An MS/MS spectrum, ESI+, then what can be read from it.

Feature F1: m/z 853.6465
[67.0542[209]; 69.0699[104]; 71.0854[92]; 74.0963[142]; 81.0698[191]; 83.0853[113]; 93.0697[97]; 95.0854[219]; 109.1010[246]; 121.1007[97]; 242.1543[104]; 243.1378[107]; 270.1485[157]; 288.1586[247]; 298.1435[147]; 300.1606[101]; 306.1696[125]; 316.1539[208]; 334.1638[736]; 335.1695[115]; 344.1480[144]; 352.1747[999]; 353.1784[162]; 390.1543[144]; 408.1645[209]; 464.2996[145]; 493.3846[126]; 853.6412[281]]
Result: By mass alone: 121.1007 C9H13+, 109.1010 C8H13+, 95.0854 C7H11+, 93.0697 C7H9+, 83.0853 C6H11+, 81.0698 C6H9+, 74.0963 C4H12N+, 71.0854 C5H11+, 69.0699 C5H9+, 67.0542 C5H7+. No formula scored well. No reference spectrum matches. Elutes at 616 s.

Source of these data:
Sample origin: Alternaria
MS platform: Q Exactive
Method: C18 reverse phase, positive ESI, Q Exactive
Material: fungal culture extract
Time: 3 weeks
Extract: ethyl acetate
Dataset: Chemical and Genetic Fungal Diversity
Tags: LCMS, ALTERNARIA
